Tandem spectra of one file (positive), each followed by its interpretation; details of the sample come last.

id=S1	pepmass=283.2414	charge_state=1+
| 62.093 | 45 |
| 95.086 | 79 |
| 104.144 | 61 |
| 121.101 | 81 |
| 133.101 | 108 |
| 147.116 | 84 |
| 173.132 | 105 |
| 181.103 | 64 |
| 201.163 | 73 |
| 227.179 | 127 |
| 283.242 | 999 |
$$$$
Ion formula probably C21H31+. tR 6.2 min.
Ranked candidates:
- C=CC1CCC2C3C(O)CC4CC(O)CCC4(C)C3CCC12C as [M+H-2H2O]+ (0.24)
- C=C1C=C2C=CC3C(CCC4(C)C(C)CCC34)C2(C)CC1 as [M+H]+ (0.08)
- C=CC1CCC2C3CCC4CC(O)CCC4(C)C3CC(O)C12C as [M+H-2H2O]+ (0.05)
- Allylestrenol, C=CCC1(O)CCC2C3CCC4=CCCCC4C3CCC21C as [M+H-H2O]+ (0.03)
- other (0.60)
Peaks:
- 95.086: C7H11+
- 121.101: C9H13+
- 133.101: C10H13+
- 147.116: C11H15+
- 173.132: C13H17+
- 201.163: C15H21+
- 227.179: C17H23+
- 283.242: C21H31+ (precursor)

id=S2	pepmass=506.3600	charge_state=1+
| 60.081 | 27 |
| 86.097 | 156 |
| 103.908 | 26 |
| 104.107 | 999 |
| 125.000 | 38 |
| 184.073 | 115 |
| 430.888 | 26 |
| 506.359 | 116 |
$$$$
Likely the lipid LPC O-18:2 (C26H52NO6P, [M+H]+). tR 6.2 min.
Peaks:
- 86.097: C5H12N+
- 104.107: C5H14NO+
- 184.073: C5H15NO4P+
- 506.359: C26H53NO6P+ (precursor)

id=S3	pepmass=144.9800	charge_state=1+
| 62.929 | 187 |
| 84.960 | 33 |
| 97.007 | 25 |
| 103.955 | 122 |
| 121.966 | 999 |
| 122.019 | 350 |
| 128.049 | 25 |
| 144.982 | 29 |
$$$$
Reads as inorganic or metal-containing ion. tR 6.2 min.

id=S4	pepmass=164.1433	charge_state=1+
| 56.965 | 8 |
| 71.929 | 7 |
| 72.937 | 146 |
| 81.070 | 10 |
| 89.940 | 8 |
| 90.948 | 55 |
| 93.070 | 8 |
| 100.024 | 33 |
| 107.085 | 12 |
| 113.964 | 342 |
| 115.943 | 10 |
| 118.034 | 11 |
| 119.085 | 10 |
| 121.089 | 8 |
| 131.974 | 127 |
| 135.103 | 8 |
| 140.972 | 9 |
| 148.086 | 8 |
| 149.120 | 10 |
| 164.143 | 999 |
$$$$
Reads as inorganic or metal-containing ion. tR 6.2 min.

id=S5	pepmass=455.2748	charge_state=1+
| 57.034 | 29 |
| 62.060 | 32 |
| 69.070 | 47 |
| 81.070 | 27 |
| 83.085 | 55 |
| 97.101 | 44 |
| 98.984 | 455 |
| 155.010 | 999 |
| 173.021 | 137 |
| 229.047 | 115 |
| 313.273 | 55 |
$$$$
A weak lead: LPG O-15:1, C21H43O8P, [M+H]+. tR 6.2 min.
Peaks:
- 69.070: C5H9+
- 83.085: C6H11+
- 97.101: C7H13+
- 98.984: H4O4P+
- 155.010: C3H8O5P+
- 173.021: C3H10O6P+
- 229.047: C6H14O7P+
- 313.273: C19H37O3+

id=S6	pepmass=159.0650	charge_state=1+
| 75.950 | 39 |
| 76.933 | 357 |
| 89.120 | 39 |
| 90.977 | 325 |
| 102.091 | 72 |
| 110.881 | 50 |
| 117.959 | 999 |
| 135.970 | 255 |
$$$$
Reads as inorganic or metal-containing ion. tR 6.2 min.

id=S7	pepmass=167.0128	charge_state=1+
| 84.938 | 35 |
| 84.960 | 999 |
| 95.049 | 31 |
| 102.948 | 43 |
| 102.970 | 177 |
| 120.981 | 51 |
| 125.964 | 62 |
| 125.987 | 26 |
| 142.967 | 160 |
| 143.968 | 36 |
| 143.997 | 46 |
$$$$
Reads as inorganic or metal-containing ion. tR 6.3 min.

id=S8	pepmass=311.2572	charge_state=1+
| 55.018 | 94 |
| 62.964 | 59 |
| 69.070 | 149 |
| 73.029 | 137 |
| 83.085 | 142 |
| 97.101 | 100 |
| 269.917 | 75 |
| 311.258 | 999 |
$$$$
A weak lead: MG 16:1, C19H36O4, [M+H-H2O]+. A better scan would help confirm this. tR 6.3 min.
Peaks:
- 55.018: C3H3O+
- 69.070: C5H9+
- 73.029: C3H5O2+
- 83.085: C6H11+
- 97.101: C7H13+
- 311.258: C19H35O3+ (precursor)

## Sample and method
Source: Rattus
MS platform: Q Exactive
Preparation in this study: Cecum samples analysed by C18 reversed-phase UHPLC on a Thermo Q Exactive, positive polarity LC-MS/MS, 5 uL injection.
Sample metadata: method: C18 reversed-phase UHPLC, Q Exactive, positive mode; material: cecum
Dataset: SEED - Rat Cecum
